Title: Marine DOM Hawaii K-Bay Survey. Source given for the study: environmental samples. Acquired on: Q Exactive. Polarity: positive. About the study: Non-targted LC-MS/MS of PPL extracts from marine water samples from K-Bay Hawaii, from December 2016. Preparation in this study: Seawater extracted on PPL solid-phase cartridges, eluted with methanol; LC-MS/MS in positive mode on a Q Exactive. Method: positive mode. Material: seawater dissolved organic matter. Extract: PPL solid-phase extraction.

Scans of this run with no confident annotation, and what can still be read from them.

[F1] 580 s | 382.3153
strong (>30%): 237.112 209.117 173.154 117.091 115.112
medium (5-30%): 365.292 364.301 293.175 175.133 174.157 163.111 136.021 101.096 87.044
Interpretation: By mass alone: 87.044 C4H7O2+.

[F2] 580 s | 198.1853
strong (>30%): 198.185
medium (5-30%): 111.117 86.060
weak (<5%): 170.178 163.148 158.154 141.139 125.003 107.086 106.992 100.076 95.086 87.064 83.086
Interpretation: Ion C12H24NO+, likely [M+H]+ of C12H23NO; structure open. (p = 0.88).
Annotated peaks: m/z 83.086 C6H11+ loss of C6H13NO; m/z 86.060 C4H8NO+ loss of C8H16; m/z 95.086 C7H11+ loss of C5H13NO; m/z 100.076 C5H10NO+ loss of C7H14; m/z 107.086 C8H11+ loss of C4H13NO; m/z 111.117 C8H15+ loss of C4H9NO; m/z 158.154 C9H20NO+ loss of C3H4; m/z 163.148 C12H19+ loss of H2O + NH3; m/z 198.185 C12H24NO+ precursor

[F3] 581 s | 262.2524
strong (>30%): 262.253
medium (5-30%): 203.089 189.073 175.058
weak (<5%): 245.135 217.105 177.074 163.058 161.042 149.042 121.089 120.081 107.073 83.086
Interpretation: By mass alone: 120.081 C8H10N+, 83.086 C6H11+.

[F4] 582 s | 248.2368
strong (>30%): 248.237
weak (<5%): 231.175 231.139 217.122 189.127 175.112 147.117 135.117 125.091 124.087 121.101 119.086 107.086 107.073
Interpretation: Best ion formula, uncertain: C17H30N+. (p = 0.58).
Annotated peaks: m/z 107.073 C7H9N+•; m/z 107.086 C8H11+ loss of C9H19N; m/z 119.086 C9H11+ loss of C8H19N; m/z 121.101 C9H13+ loss of C8H17N; m/z 135.117 C10H15+ loss of C7H15N; m/z 147.117 C11H15+ loss of C6H15N; m/z 248.237 C17H30N+ precursor

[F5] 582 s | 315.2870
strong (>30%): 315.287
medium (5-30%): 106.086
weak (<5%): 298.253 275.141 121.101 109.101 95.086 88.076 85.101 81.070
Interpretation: By mass alone: 109.101 C8H13+, 106.086 C4H12NO2+, 95.086 C7H11+, 88.076 C4H10NO+, 85.101 C6H13+, 81.070 C6H9+.

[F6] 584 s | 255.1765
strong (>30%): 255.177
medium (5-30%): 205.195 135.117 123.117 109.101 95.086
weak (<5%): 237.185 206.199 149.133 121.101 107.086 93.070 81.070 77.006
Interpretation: Best ion formula, uncertain: C15H27OS+. (p = 0.76).
Annotated peaks: m/z 77.006 C2H5OS+ loss of C13H22; m/z 81.070 C6H9+ loss of C9H18OS; m/z 93.070 C7H9+ loss of C8H18OS; m/z 95.086 C7H11+ loss of C8H16OS; m/z 107.086 C8H11+ loss of C7H16OS; m/z 109.101 C8H13+ loss of C7H14OS; m/z 121.101 C9H13+ loss of C6H14OS; m/z 123.117 C9H15+ loss of C6H12OS; m/z 135.117 C10H15+ loss of C5H12OS; m/z 149.133 C11H17+ loss of C4H10OS; m/z 205.195 C15H25+ loss of H2OS; m/z 255.177 C15H27OS+ precursor

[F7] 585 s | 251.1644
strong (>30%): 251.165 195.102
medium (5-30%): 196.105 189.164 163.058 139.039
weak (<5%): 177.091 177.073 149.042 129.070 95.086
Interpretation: Tentatively 3,5-Di-Tert-Butyl-4-Hydroxybenzoic Acid, CC(C)(C)c1cc(C(=O)O)cc(C(C)(C)C)c1O (C15H22O3, [M+H]+). Likely class: Benzene and substituted derivatives. (p = 0.55).
Ranked candidates for C15H22O3 [M+H]+: 3,5-Di-Tert-Butyl-4-Hydroxybenzoic Acid, CC(C)(C)c1cc(C(=O)O)cc(C(C)(C)C)c1O, p=55%; something else, p=45%
Annotated peaks: m/z 139.039 C7H7O3+ loss of C8H16; m/z 189.164 C14H21+ loss of CH2O3; m/z 195.102 C11H15O3+ loss of C4H8; m/z 251.165 C15H23O3+ precursor

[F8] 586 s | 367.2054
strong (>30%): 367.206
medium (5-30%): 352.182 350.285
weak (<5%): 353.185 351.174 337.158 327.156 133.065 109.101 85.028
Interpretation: By mass alone: 109.101 C8H13+, 85.028 C4H5O2+.

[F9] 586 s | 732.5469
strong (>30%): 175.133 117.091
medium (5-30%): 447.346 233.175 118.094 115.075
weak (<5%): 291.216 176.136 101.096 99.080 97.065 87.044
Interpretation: Tentatively PPG (12), CC(O)COC(C)COC(C)COC(C)COC(C)COC(C)COC(C)COC(C)COC(C)COC(C)COC(C)COC(C)CO (C36H74O13, [M+NH4]+). Likely class: Organooxygen compounds. (p = 0.68).
Ranked candidates for C36H74O13 [M+NH4]+: PPG (12), CC(O)COC(C)COC(C)COC(C)COC(C)COC(C)COC(C)COC(C)COC(C)COC(C)COC(C)COC(C)CO, p=68%; OCCCOCCCOCCCOCCCOCCCOCCCOCCCOCCCOCCCOCCCOCCCOCCCO, p=5%; something else, p=27%
Annotated peaks: m/z 99.080 C6H11O+; m/z 115.075 C6H11O2+; m/z 117.091 C6H13O2+; m/z 175.133 C9H19O3+; m/z 233.175 C12H25O4+

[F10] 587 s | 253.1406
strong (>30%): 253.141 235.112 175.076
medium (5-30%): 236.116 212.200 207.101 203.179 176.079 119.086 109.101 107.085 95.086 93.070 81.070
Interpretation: Ion C12H22NaO4+, likely [M+Na]+ of C12H22O4; structure open.

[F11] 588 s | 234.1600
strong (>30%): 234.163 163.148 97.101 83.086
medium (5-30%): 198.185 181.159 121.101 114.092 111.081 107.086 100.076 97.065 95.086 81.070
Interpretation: Best ion formula, uncertain: C12H25ClNO+. A better scan would help confirm this. (p = 0.69).
Annotated peaks: m/z 81.070 C6H9+ loss of C6H16ClNO; m/z 83.086 C6H11+ loss of C6H14ClNO; m/z 95.086 C7H11+ loss of C5H14ClNO; m/z 97.065 C6H9O+ loss of C6H16ClN; m/z 97.101 C7H13+ loss of C5H12ClNO; m/z 100.076 C5H10NO+ loss of C7H15Cl; m/z 107.086 C8H11+ loss of C4H14ClNO; m/z 111.081 C7H11O+ loss of C5H14ClN; m/z 114.092 C6H12NO+ loss of C6H13Cl; m/z 121.101 C9H13+ loss of C3H12ClNO; m/z 198.185 C12H24NO+ loss of HCl; m/z 234.163 C12H25ClNO+ precursor

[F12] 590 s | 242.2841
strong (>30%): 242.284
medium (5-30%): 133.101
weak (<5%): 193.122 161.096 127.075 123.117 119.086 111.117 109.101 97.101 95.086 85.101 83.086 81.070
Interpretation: The ion is C16H36N+.

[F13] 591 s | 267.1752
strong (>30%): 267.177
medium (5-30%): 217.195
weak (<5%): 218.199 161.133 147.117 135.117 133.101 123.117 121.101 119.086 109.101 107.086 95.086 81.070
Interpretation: Best ion formula, uncertain: C16H27OS+. (p = 0.82).
Annotated peaks: m/z 81.070 C6H9+ loss of C10H18OS; m/z 95.086 C7H11+ loss of C9H16OS; m/z 107.086 C8H11+ loss of C8H16OS; m/z 109.101 C8H13+ loss of C8H14OS; m/z 119.086 C9H11+ loss of C7H16OS; m/z 121.101 C9H13+ loss of C7H14OS; m/z 123.117 C9H15+ loss of C7H12OS; m/z 133.101 C10H13+ loss of C6H14OS; m/z 135.117 C10H15+ loss of C6H12OS; m/z 147.117 C11H15+ loss of C5H12OS; m/z 161.133 C12H17+ loss of C4H10OS; m/z 217.195 C16H25+ loss of H2OS; m/z 267.177 C16H27OS+ precursor

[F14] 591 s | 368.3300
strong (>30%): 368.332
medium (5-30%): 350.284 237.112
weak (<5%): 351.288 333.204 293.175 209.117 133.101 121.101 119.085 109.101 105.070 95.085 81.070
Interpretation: By mass alone: 133.101 C10H13+, 121.101 C9H13+, 119.085 C9H11+, 109.101 C8H13+, 105.070 C8H9+, 95.085 C7H11+, 81.070 C6H9+.

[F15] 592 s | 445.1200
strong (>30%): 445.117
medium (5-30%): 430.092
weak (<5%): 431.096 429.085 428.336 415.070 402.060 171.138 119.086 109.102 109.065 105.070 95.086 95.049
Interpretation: By mass alone: 119.086 C9H11+, 109.102 C8H13+, 105.070 C8H9+, 95.086 C7H11+.

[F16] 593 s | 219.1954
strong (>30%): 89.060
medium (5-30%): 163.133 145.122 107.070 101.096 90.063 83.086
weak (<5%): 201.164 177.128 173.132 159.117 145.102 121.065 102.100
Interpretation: [M+H]+ of C12H26O3; a weak lead is 1-[2-(2-butoxyethoxy)ethoxy]butane, CCCCOCCOCCOCCCC or something close to it. Likely class: Organooxygen compounds. (p = 0.51).
Annotated peaks: m/z 83.086 C6H11+ loss of C6H16O3; m/z 101.096 C6H13O+ loss of C6H14O2; m/z 107.070 C4H11O3+ loss of C8H16; m/z 145.122 C8H17O2+ loss of C4H10O; m/z 163.133 C8H19O3+ loss of C4H8

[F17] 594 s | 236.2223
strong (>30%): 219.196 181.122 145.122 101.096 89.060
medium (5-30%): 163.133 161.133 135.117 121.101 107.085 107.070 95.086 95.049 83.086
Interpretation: Tentatively 1-[2-(2-butoxyethoxy)ethoxy]butane, CCCCOCCOCCOCCCC (C12H26O3, [M+NH4]+). Likely class: Organooxygen compounds. (p = 0.69).
Ranked candidates for C12H26O3 [M+NH4]+: 1-[2-(2-butoxyethoxy)ethoxy]butane, CCCCOCCOCCOCCCC, p=69%; something else, p=31%
Annotated peaks: m/z 83.086 C6H11+ loss of C6H19NO3; m/z 95.086 C7H11+ loss of C5H19NO3; m/z 101.096 C6H13O+ loss of C6H17NO2; m/z 107.070 C4H11O3+ loss of C8H19N; m/z 107.085 C8H11+ loss of C4H19NO3; m/z 121.101 C9H13+ loss of C3H17NO3; m/z 163.133 C8H19O3+ loss of C4H11N; m/z 219.196 C12H27O3+ loss of NH3

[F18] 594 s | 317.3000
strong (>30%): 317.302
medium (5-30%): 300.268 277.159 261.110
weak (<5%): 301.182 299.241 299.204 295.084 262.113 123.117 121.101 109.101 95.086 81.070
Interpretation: By mass alone: 109.101 C8H13+, 95.086 C7H11+, 81.070 C6H9+.

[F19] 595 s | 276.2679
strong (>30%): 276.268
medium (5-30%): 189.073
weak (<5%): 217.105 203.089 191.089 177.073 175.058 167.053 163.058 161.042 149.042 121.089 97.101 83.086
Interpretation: Best ion formula, uncertain: C19H34N+.

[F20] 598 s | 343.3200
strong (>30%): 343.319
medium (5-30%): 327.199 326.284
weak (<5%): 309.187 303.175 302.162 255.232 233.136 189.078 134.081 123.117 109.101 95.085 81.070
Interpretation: Best ion formula, uncertain: C21H43O3+. A better scan would help confirm this.

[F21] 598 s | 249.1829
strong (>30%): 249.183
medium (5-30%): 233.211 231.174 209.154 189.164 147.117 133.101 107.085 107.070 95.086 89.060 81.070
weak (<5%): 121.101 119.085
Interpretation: By mass alone: 121.101 C9H13+, 119.085 C9H11+, 107.085 C8H11+, 107.070 C4H11O3+, 95.086 C7H11+, 89.060 C4H9O2+, 81.070 C6H9+.

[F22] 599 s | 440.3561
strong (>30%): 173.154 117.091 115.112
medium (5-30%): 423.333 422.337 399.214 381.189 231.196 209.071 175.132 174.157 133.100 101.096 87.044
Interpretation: Ion C22H50NO7+, likely [M+NH4]+ of C22H46O7; structure open. A better scan would help confirm this. (p = 0.70).
Ranked candidates for C22H46O7 [M+NH4]+: CCCCCCCCCCOCCOCCOCCOCCOCCOCCO, p=29%; CC(C)CCCCCCCOCCOCCOCCOCCOCCOCCO, p=4%; something else, p=67%
Annotated peaks: m/z 87.044 C4H7O2+; m/z 101.096 C6H13O+; m/z 115.112 C7H15O+; m/z 117.091 C6H13O2+; m/z 133.100 C10H13+; m/z 173.154 C10H21O2+; m/z 231.196 C13H27O3+; m/z 423.333 C22H47O7+ loss of NH3

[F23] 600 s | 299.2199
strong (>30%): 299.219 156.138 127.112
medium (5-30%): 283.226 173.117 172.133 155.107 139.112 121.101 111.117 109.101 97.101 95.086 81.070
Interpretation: Ion C15H32NaO4+, likely [M+Na]+ of C15H32O4; structure open. Another ion of the same compound would help confirm this. (p = 0.82).
Annotated peaks: m/z 81.070 C6H9+; m/z 95.086 C7H11+; m/z 97.101 C7H13+; m/z 109.101 C8H13+ loss of C7H19NaO4; m/z 111.117 C8H15+ loss of C7H17NaO4; m/z 121.101 C9H13+ loss of C6H19NaO4; m/z 127.112 C8H15O+ loss of C7H17NaO3; m/z 139.112 C9H15O+ loss of C6H17NaO3; m/z 155.107 C9H15O2+ loss of C6H17NaO2; m/z 173.117 C9H17O3+ loss of C6H15NaO; m/z 299.219 C15H32NaO4+ precursor

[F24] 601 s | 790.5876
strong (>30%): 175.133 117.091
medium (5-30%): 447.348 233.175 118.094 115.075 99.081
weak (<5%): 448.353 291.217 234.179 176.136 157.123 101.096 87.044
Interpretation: Likely CC(O)COC(C)COC(C)COC(C)COC(C)COC(C)COC(C)COC(C)COC(C)COC(C)COC(C)COC(C)COC(C)CO (C39H80O14, [M+NH4]+). (p = 0.76).
Ranked candidates for C39H80O14 [M+NH4]+: CC(O)COC(C)COC(C)COC(C)COC(C)COC(C)COC(C)COC(C)COC(C)COC(C)COC(C)COC(C)COC(C)CO, p=76%; something else, p=24%
Annotated peaks: m/z 99.081 C6H11O+; m/z 115.075 C6H11O2+; m/z 117.091 C6H13O2+; m/z 175.133 C9H19O3+; m/z 233.175 C12H25O4+

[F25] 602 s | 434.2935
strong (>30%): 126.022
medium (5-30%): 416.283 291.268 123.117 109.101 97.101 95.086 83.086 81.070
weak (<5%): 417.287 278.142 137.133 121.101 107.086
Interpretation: A weak lead: FA 20:1;O amide of taurine, C22H43NO5S, [M+H]+. (p = 0.66).
Annotated peaks: m/z 81.070 C6H9+; m/z 83.086 C6H11+; m/z 95.086 C7H11+; m/z 97.101 C7H13+; m/z 107.086 C8H11+; m/z 109.101 C8H13+; m/z 123.117 C9H15+; m/z 126.022 C2H8NO3S+; m/z 137.133 C10H17+; m/z 278.142 C12H24NO4S+ loss of C10H20O; m/z 291.268 C20H35O+ loss of C2H9NO4S; m/z 416.283 C22H42NO4S+ loss of H2O

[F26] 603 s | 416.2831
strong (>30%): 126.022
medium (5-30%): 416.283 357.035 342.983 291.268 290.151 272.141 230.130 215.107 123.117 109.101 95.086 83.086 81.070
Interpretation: A weak lead: FA 20:2 amide of taurine, C22H41NO4S, [M+H]+. (p = 0.54).
Annotated peaks: m/z 81.070 C6H9+; m/z 83.086 C6H11+; m/z 95.086 C7H11+; m/z 109.101 C8H13+; m/z 123.117 C9H15+; m/z 126.022 C2H8NO3S+; m/z 215.107 C14H15O2+; m/z 291.268 C20H35O+ loss of C2H7NO3S; m/z 416.283 C22H42NO4S+ precursor

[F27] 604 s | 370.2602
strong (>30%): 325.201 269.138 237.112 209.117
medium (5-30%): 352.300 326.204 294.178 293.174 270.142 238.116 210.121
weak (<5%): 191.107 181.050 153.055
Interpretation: Best ion formula, uncertain: C20H36NO5+. (p = 0.60).
Annotated peaks: m/z 209.117 C12H17O3+ loss of C8H19NO2; m/z 269.138 C14H21O5+ loss of C6H15N; m/z 293.174 C17H25O4+ loss of C3H11NO; m/z 325.201 C18H29O5+ loss of C2H7N

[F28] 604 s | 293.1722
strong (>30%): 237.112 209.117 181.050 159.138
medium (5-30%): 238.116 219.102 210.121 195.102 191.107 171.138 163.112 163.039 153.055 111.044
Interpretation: Ion C17H25O4+, likely [M+H]+ of C17H24O4; structure open. (p = 0.80).
Annotated peaks: m/z 111.044 C6H7O2+ loss of C11H18O2; m/z 153.055 C8H9O3+ loss of C9H16O; m/z 159.138 C9H19O2+ loss of C8H6O2; m/z 163.039 C9H7O3+ loss of C8H18O; m/z 163.112 C11H15O+ loss of C6H10O3; m/z 171.138 C10H19O2+ loss of C7H6O2; m/z 181.050 C9H9O4+ loss of C8H16; m/z 191.107 C12H15O2+ loss of C5H10O2; m/z 195.102 C11H15O3+ loss of C6H10O; m/z 209.117 C12H17O3+ loss of C5H8O; m/z 219.102 C13H15O3+ loss of C4H10O; m/z 237.112 C13H17O4+ loss of C4H8

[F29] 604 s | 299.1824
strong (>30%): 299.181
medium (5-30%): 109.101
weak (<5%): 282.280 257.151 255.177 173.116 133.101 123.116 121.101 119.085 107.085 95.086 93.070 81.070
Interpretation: Best ion formula, uncertain: C14H28NaO5+. Another ion of the same compound would help confirm this. (p = 0.70).
Annotated peaks: m/z 81.070 C6H9+; m/z 93.070 C7H9+; m/z 95.086 C7H11+; m/z 107.085 C8H11+ loss of C6H17NaO5; m/z 109.101 C8H13+ loss of C6H15NaO5; m/z 119.085 C9H11+ loss of C5H17NaO5; m/z 121.101 C9H13+ loss of C5H15NaO5; m/z 123.116 C9H15+ loss of C5H13NaO5; m/z 133.101 C10H13+ loss of C4H15NaO5; m/z 173.116 C9H17O3+ loss of C5H11NaO2; m/z 299.181 C14H28NaO5+ precursor
